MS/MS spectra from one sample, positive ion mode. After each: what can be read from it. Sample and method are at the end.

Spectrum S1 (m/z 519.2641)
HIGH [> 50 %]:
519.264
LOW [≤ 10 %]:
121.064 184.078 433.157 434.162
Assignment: Composition C34H35N2O3+; not identified further. A better scan would help confirm this. Retention time: 473 s.

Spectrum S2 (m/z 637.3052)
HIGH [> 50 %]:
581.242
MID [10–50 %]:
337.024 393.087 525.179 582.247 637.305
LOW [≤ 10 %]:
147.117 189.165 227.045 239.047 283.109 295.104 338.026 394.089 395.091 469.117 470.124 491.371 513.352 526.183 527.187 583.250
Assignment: Tentative composition C33H51O8P2+. Confidence 0.58. Retention time: 523 s.
Peak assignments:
- 147.117 = C11H15+
- 393.087 = C15H23O8P2+
- 469.117 = C21H27O8P2+
- 525.179 = C25H35O8P2+
- 581.242 = C29H43O8P2+
- 637.305 = C33H51O8P2+ (precursor)
Chance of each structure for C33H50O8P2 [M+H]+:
- CC(C)(C)c1ccc(OP2(=O)OCC3(CO2)COP(=O)(Oc2ccc(C(C)(C)C)cc2C(C)(C)C)OC3)c(C(C)(C)C)c1: 0.47
- other: 0.53

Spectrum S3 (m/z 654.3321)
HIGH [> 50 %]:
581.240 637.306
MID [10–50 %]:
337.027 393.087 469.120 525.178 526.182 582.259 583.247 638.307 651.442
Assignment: Tentative composition C33H54NO8P2+. This spectrum alone may not be enough to confirm it. Confidence 0.61. Retention time: 525 s.
Peak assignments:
- 393.087 = C15H23O8P2+
- 469.120 = C21H27O8P2+
- 525.178 = C25H35O8P2+
- 581.240 = C29H43O8P2+
- 637.306 = C33H51O8P2+
Chance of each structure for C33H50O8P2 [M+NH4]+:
- CC(C)(C)c1ccc(OP2(=O)OCC3(CO2)COP(=O)(Oc2ccc(C(C)(C)C)cc2C(C)(C)C)OC3)c(C(C)(C)C)c1: 0.30
- other: 0.70

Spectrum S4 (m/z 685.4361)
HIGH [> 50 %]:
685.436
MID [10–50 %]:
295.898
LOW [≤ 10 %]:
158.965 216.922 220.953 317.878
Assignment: Composition C42H63NaO4P+; not identified further. This ion alone may not settle the call. Retention time: 701 s.

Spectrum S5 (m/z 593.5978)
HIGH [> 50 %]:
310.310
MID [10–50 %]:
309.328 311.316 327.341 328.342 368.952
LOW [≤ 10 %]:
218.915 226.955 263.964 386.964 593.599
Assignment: Likely CCCCCCCCCCCCCCCCCC(=O)NCCNC(=O)CCCCCCCCCCCCCCCCC or a close isomer (C38H76N2O2, [M+H]+). Likely class: Fatty Acyls. Confidence 0.74. Retention time: 709 s.
Peak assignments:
- 310.310 = C20H40NO+
- 593.599 = C38H77N2O2+ (precursor)
Chance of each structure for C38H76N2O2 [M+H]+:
- CCCCCCCCCCCCCCCCCC(=O)NCCNC(=O)CCCCCCCCCCCCCCCCC: 0.74
- other: 0.26

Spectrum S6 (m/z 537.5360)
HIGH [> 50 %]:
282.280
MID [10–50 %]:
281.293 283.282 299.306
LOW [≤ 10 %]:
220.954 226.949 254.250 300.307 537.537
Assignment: [M+H]+ of C34H68N2O2; a weak lead is N-[2-(hexadecanoylamino)ethyl]hexadecanamide, CCCCCCCCCCCCCCCC(=O)NCCNC(=O)CCCCCCCCCCCCCCC or something close to it. Likely class: Fatty Acyls. Confidence 0.68. Retention time: 714 s.
Peak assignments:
- 281.293 = C18H37N2+
- 282.280 = C18H36NO+
- 299.306 = C18H39N2O+
- 537.537 = C34H69N2O2+ (precursor)
Chance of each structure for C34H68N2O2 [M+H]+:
- N-[2-(hexadecanoylamino)ethyl]hexadecanamide, CCCCCCCCCCCCCCCC(=O)NCCNC(=O)CCCCCCCCCCCCCCC: 0.68
- other: 0.32

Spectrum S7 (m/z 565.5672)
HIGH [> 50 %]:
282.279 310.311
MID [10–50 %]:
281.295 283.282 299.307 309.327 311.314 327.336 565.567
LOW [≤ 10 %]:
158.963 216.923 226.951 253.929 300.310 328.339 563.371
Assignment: [M+H]+ of C36H72N2O2; a weak lead is N-[2-(hexadecanoylamino)ethyl]octadecanamide, CCCCCCCCCCCCCCCCCC(=O)NCCNC(=O)CCCCCCCCCCCCCCC or something close to it. Likely class: Fatty Acyls. Confidence 0.55. Retention time: 783 s.
Peak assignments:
- 281.295 = C18H37N2+
- 282.279 = C18H36NO+
- 299.307 = C18H39N2O+
- 309.327 = C20H41N2+
- 310.311 = C20H40NO+
- 327.336 = C20H43N2O+
- 565.567 = C36H73N2O2+ (precursor)
Chance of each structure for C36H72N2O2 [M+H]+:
- N-[2-(hexadecanoylamino)ethyl]octadecanamide, CCCCCCCCCCCCCCCCCC(=O)NCCNC(=O)CCCCCCCCCCCCCCC: 0.55
- other: 0.45

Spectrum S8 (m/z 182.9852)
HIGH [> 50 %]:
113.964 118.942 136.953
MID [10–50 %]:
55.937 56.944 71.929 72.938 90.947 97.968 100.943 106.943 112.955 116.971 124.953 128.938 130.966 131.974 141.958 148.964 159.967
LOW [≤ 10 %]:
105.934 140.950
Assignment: Likely inorganic or metal-containing ion. Confidence 0.80. Retention time: 804 s.

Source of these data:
Source given for the study: food metagenome
Mass spectrometer: maXis
Preparation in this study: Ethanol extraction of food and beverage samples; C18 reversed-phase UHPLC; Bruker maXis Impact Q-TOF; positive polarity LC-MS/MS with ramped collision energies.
This injection: method: C18 RP-UHPLC, Bruker maXis Impact Q-TOF, positive mode LC-MS/MS; material: food and beverage; extract: ethanol
Dataset: Global Foodomics dataset 3500
